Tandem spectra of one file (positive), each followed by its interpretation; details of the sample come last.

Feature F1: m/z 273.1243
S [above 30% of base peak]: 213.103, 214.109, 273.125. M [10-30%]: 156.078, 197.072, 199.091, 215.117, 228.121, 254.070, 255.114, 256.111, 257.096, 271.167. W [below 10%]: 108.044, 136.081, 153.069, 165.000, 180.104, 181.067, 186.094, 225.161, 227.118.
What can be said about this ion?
Ion formula probably C15H17N2O3+. RT 167 s.

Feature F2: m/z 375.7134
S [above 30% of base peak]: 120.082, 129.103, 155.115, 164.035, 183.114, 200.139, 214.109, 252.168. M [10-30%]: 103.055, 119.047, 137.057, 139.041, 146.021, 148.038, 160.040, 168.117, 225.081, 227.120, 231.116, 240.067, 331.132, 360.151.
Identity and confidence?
Low-mass fragments fit 120.082 C8H10N+, 103.055 C8H7+. RT 185 s.

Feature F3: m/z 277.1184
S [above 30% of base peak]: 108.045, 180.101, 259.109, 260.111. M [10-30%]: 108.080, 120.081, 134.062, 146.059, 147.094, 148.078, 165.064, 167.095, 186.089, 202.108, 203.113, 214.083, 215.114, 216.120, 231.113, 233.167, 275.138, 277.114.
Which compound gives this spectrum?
Ion C14H17N2O4+, likely [M+H]+ of C14H16N2O4; structure open. RT 164 s.

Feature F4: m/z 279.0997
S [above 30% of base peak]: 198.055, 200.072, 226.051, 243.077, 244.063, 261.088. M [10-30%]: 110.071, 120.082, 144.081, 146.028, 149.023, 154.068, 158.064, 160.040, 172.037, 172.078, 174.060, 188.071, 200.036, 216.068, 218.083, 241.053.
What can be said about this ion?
Likely metal adduct ion. Estimated probability 0.65. RT 191 s.

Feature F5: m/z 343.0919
S [above 30% of base peak]: 148.040 [C8H6NO2+], 166.049 [C8H8NO3+], 307.073 [C17H11N2O4+], 325.082 [C17H13N2O5+]. M [10-30%]: 120.044 [C7H6NO+], 263.080 [C16H11N2O2+], 279.077 [C16H11N2O3+], 283.059 [C16H11O5+], 308.073, 341.172. W [below 10%]: 135.035, 138.088, 147.041, 208.105, 237.055 [C15H9O3+], 239.076, 241.124, 269.140, 278.030, 280.078, 295.168, 326.084.
Best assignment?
Ion C17H15N2O6+, likely [M+H]+ of C17H14N2O6; structure open. Estimated probability 0.84. RT 163 s.

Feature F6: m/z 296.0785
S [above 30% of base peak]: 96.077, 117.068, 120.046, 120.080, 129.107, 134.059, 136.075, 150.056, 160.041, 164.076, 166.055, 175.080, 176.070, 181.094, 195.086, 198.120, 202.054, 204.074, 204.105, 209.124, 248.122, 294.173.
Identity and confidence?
Ion formula probably C13H14NO7+. Another ion of the same compound would help confirm this. Much of the strong signal is not assigned to this ion. RT 188 s.

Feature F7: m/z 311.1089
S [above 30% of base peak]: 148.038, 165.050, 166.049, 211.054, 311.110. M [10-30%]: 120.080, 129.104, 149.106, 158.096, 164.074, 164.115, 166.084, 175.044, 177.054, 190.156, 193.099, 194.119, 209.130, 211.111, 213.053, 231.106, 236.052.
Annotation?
Neutral losses: C6H10O4 to 165.050. RT 170 s.

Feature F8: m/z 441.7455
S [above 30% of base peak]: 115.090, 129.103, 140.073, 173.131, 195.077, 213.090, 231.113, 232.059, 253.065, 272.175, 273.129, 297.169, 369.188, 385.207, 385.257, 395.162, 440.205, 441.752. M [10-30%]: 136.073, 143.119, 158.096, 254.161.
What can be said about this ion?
Low-mass fragments fit 158.096 C11H12N+, 143.119 C7H15N2O+, 129.103 C6H13N2O+. RT 186 s.

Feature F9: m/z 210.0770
S [above 30% of base peak]: 108.046, 136.040 [C7H6NO2+], 192.067 [C10H10NO3+]. M [10-30%]: 137.043. W [below 10%]: 93.032, 102.043, 106.064 [C7H8N+], 109.033, 110.062, 111.066, 131.051, 136.079, 138.037, 146.060, 149.048, 149.078, 152.159, 164.069 [C9H10NO2+], 167.114, 193.068, 193.095, 210.080.
Identity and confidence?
Ion formula probably C10H12NO4+. This scan alone may not settle the call. Estimated probability 0.76. RT 178 s.

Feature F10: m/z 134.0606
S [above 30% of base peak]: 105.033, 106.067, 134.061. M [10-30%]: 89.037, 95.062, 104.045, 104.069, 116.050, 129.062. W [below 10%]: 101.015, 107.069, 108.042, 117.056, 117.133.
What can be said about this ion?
Ion formula C8H8NO+; adduct and structure open. This scan alone may not settle the call. RT 182 s.

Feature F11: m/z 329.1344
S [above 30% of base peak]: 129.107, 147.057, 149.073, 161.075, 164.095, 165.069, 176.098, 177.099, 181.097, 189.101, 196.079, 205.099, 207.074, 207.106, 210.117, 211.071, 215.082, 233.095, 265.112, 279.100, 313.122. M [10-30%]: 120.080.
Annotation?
Ion formula C14H21N2O7+; adduct and structure open. This scan alone may not settle the call. RT 168 s.

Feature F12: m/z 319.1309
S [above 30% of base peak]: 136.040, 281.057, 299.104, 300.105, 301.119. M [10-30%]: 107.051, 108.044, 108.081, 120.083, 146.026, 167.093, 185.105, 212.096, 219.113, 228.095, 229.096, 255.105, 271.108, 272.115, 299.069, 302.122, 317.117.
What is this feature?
Likely metal adduct ion. Estimated probability 0.54. RT 187 s.

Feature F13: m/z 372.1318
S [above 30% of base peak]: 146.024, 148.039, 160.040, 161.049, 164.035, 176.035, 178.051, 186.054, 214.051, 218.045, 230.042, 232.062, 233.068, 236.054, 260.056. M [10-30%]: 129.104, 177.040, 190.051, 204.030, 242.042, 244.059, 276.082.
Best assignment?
Likely metal adduct ion. Estimated probability 0.67. RT 167 s.

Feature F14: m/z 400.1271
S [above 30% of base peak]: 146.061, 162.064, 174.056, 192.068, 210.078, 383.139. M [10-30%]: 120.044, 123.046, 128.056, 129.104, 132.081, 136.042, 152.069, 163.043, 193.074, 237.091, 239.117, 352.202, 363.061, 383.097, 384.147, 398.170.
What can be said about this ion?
Neutral losses: NH3 to 383.097. Low-mass fragments fit 132.081 C9H10N+. RT 186 s.

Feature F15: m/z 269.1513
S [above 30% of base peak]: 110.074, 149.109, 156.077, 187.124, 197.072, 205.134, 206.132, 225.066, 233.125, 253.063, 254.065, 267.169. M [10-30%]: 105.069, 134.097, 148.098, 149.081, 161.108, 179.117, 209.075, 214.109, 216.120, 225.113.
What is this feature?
Neutral losses: CH2O2 + H2O to 205.134. Low-mass fragments fit 134.097 C9H12N+. RT 171 s.

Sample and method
Organism or sample type: Homo sapiens
Mass spectrometer: maXis
Study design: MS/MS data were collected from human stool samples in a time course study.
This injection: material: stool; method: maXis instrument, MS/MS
Data set: Human Stool Study from Human Stool
